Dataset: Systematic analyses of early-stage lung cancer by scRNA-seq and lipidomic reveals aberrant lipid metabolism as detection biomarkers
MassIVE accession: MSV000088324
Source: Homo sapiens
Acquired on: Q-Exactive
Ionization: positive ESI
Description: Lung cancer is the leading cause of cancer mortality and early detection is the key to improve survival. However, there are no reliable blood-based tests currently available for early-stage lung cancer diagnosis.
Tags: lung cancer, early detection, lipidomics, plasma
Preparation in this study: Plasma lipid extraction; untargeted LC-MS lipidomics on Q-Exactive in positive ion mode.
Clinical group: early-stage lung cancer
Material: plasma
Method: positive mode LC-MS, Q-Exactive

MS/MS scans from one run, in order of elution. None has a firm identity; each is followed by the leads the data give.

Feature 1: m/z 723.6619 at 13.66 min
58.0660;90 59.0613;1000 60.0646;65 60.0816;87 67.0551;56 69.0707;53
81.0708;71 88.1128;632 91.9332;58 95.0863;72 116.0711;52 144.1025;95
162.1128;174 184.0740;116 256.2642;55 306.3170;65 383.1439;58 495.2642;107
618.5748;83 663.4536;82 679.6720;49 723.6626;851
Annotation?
Low-mass fragments fit 116.0711 C5H10NO2+, 95.0863 C7H11+, 88.1128 C5H14N+, 81.0708 C6H9+, 69.0707 C5H9+, 67.0551 C5H7+, 60.0816 C3H10N+, 59.0613 C2H7N2+, 58.0660 C3H8N+. Formula candidates: C44H87N2O5+ 0.22.

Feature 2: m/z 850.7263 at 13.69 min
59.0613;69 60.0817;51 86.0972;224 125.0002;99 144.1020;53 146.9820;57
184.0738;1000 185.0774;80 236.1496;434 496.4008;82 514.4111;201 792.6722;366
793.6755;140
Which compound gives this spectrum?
Low-mass fragments fit 86.0972 C5H12N+, 60.0817 C3H10N+, 59.0613 C2H7N2+.

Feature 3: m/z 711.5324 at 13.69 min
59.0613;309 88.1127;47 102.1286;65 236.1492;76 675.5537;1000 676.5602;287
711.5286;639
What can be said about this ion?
Low-mass fragments fit 102.1286 C6H16N+, 59.0613 C2H7N2+.

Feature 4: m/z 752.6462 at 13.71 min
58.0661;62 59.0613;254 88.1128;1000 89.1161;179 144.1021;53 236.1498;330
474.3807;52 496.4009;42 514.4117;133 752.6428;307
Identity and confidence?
Low-mass fragments fit 88.1128 C5H14N+, 59.0613 C2H7N2+, 58.0661 C3H8N+.

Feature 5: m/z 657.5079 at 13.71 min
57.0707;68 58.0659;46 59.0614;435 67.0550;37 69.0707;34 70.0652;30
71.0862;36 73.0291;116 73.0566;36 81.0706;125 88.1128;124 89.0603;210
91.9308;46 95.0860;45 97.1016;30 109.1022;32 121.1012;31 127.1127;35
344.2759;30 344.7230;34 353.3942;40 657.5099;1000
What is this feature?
Composition C39H70NaO6+; not identified further. A better scan would help confirm this.

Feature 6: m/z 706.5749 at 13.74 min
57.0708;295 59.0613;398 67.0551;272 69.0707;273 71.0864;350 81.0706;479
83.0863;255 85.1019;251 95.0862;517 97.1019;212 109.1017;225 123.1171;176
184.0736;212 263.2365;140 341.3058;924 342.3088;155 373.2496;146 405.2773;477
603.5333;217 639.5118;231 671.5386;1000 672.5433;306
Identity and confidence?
Losses from the precursor: H2O + NH3 to 671.5386. Low-mass fragments fit 123.1171 C9H15+, 109.1017 C8H13+, 97.1019 C7H13+, 95.0862 C7H11+, 85.1019 C6H13+, 83.0863 C6H11+, 81.0706 C6H9+, 71.0864 C5H11+, 69.0707 C5H9+, 67.0551 C5H7+, 59.0613 C2H7N2+, 57.0708 C4H9+.

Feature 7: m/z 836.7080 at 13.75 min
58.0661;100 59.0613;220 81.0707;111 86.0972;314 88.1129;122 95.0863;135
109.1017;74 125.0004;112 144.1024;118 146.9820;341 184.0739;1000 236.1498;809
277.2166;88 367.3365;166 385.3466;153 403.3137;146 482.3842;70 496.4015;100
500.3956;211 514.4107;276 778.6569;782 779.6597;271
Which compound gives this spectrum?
Low-mass fragments fit 109.1017 C8H13+, 95.0863 C7H11+, 88.1129 C5H14N+, 86.0972 C5H12N+, 81.0707 C6H9+, 59.0613 C2H7N2+, 58.0661 C3H8N+.

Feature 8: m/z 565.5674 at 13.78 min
281.2958;244 [C18H37N2+] 282.2794;1000 [C18H36NO+] 283.2831;129 299.3065;133 [C18H39N2O+] 309.3272;229 [C20H41N2+] 310.3107;950 [C20H40NO+]
311.3145;137 327.3373;123 [C20H43N2O+] 565.5681;453 [C36H73N2O2+ precursor]
Annotation?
[M+H]+ of C36H72N2O2; probably N-[2-(hexadecanoylamino)ethyl]octadecanamide, CCCCCCCCCCCCCCCCCC(=O)NCCNC(=O)CCCCCCCCCCCCCCC or a near isomer. Estimated probability 0.73.
Candidates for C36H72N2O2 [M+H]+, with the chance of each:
N-[2-(hexadecanoylamino)ethyl]octadecanamide, CCCCCCCCCCCCCCCCCC(=O)NCCNC(=O)CCCCCCCCCCCCCCC (0.73)
other (0.27)

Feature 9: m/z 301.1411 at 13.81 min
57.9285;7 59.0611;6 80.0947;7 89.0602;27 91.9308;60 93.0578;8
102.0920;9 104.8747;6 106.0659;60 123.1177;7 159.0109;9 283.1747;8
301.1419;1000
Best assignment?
Low-mass fragments fit 123.1177 C9H15+, 106.0659 C7H8N+, 89.0602 C4H9O2+, 59.0611 C2H7N2+.

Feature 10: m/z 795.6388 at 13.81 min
59.0614;56 [C2H7N2+] 60.0817;45 [C3H10N+] 71.0738;47 86.0972;469 [C5H12N+] 125.0002;110 132.1388;223 [C7H18NO+]
146.9822;169 184.0739;1000 185.0774;42 236.1497;81 612.5708;183 613.5808;60
736.5623;111 [C41H80NNaO6P+ (loss of C3H9N)] 738.6259;54 [C44H85NO5P+ (loss of H4NNaO)] 795.6339;240 [C44H89N2NaO6P+ precursor]
Annotation?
Ion formula probably C44H89N2NaO6P+. Estimated probability 0.54.

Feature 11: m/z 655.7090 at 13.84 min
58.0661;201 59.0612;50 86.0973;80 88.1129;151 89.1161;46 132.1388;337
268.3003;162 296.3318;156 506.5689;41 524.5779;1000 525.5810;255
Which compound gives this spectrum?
Low-mass fragments fit 132.1388 C7H18NO+, 88.1129 C5H14N+, 86.0973 C5H12N+, 58.0661 C3H8N+.

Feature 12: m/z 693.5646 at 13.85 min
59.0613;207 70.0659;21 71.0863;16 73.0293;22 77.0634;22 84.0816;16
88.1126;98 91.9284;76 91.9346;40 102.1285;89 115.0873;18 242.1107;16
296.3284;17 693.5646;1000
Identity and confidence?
Low-mass fragments fit 115.0873 C5H11N2O+, 102.1285 C6H16N+, 88.1126 C5H14N+, 84.0816 C5H10N+, 73.0293 C3H5O2+, 71.0863 C5H11+, 70.0659 C4H8N+, 59.0613 C2H7N2+.

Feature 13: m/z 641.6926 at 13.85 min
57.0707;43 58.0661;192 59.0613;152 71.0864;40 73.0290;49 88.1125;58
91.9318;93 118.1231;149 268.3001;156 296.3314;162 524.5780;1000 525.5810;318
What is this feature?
Low-mass fragments fit 118.1231 C6H16NO+, 88.1125 C5H14N+, 59.0613 C2H7N2+, 58.0661 C3H8N+.

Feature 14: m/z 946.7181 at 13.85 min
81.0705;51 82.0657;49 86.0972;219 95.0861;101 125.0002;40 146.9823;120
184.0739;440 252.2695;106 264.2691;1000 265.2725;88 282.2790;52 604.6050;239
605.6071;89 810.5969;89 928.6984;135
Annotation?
Low-mass fragments fit 95.0861 C7H11+, 86.0972 C5H12N+, 81.0705 C6H9+. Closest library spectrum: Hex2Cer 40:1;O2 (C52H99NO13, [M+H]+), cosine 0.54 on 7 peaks; too weak to name it.

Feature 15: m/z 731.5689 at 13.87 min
59.0613;302 [C2H7N2+] 67.0552;112 [C5H7+] 69.0706;101 [C5H9+] 71.0865;103 [C5H11+] 81.0708;204 [C6H9+] 83.0864;106 [C6H11+]
86.0973;130 [C5H12N+] 95.0861;148 [C7H11+] 97.1017;74 [C7H13+] 102.1284;163 [C6H16N+] 109.1018;137 [C8H13+] 125.0000;85
147.1170;76 [C11H15+] 184.0739;1000 279.2321;225 [C18H31O2+] 297.2425;97 [C18H33O3+] 339.2903;243 [C21H39O3+] 340.2936;103
367.3365;163 392.2946;108 399.3639;101 [C28H47O+] 403.3130;147 [C21H44N2O3P+]
What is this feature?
Tentatively the lipid SM 35:2;O3 (C40H79N2O7P, [M+H]+). A better scan would help confirm this. Estimated probability 0.70.

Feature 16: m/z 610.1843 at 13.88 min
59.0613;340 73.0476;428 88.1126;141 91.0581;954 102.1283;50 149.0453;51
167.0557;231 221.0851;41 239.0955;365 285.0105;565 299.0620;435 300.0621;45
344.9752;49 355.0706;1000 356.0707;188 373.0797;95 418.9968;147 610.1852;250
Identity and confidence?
Likely siloxane background ion. Estimated probability 0.95.

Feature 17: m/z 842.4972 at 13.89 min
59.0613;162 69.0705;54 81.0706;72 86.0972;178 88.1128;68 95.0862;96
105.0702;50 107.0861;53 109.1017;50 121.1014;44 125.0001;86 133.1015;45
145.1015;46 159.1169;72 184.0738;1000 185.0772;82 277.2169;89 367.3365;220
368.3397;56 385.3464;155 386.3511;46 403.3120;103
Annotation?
Low-mass fragments fit 109.1017 C8H13+, 107.0861 C8H11+, 105.0702 C8H9+, 95.0862 C7H11+, 88.1128 C5H14N+, 86.0972 C5H12N+, 81.0706 C6H9+, 69.0705 C5H9+, 59.0613 C2H7N2+.

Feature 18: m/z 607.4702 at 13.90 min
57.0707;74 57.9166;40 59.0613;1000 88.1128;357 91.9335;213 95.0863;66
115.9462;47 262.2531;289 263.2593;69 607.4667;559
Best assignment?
Low-mass fragments fit 95.0863 C7H11+, 88.1128 C5H14N+, 59.0613 C2H7N2+, 57.0707 C4H9+. Formula candidates: C35H63N2O6+ 0.18; C32H67N2O6S+ 0.09.

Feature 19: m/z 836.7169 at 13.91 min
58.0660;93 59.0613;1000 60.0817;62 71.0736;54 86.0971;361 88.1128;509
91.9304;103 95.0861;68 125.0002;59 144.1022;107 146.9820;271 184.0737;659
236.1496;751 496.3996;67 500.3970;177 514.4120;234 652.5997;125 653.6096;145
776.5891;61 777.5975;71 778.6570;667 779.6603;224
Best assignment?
Low-mass fragments fit 95.0861 C7H11+, 88.1128 C5H14N+, 86.0971 C5H12N+, 60.0817 C3H10N+, 59.0613 C2H7N2+, 58.0660 C3H8N+.

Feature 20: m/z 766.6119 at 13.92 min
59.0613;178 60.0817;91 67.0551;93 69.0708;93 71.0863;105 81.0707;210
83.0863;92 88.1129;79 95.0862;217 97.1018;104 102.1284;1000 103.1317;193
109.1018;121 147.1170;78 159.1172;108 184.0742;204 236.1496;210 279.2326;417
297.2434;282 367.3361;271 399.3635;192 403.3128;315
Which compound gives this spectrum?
Low-mass fragments fit 109.1018 C8H13+, 102.1284 C6H16N+, 97.1018 C7H13+, 95.0862 C7H11+, 88.1129 C5H14N+, 83.0863 C6H11+, 81.0707 C6H9+, 71.0863 C5H11+, 69.0708 C5H9+, 67.0551 C5H7+, 60.0817 C3H10N+, 59.0613 C2H7N2+.

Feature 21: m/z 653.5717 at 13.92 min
57.0343;100 [C3H5O+] 57.0708;544 [C4H9+] 59.0613;449 67.0551;217 [C5H7+] 69.0706;185 [C5H9+] 71.0864;740 [C5H11+]
81.0707;382 [C6H9+] 83.0863;290 [C6H11+] 84.9120;1000 85.1019;431 [C6H13+] 88.1128;780 91.9284;109
95.0862;591 [C7H11+] 97.1020;202 [C7H13+] 109.1018;344 [C8H13+] 111.1175;98 [C8H15+] 123.1175;150 [C9H15+] 239.2376;183 [C16H31O+]
267.2697;152 [C18H35O+] 313.2746;485 [C19H37O3+] 341.3057;387 [C21H41O3+] 653.5724;587 [C40H77O6+ precursor]
What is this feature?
Ion formula probably C40H77O6+. Estimated probability 0.53.

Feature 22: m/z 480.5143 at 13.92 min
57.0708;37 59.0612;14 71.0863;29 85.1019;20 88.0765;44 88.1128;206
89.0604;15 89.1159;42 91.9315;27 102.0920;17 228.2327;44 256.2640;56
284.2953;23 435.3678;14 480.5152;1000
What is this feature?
Formula candidates: C32H66NO+ 0.87. The first would be C32H65NO as [M+H]+. If C32H66NO+: fragments: 284.2953 C18H38NO+, 256.2640 C16H34NO+, 228.2327 C14H30NO+, 102.0920 C5H12NO+, 88.1128 C5H14N+, 88.0765 C4H10NO+, 85.1019 C6H13+, 71.0863 C5H11+, 57.0708 C4H9+.
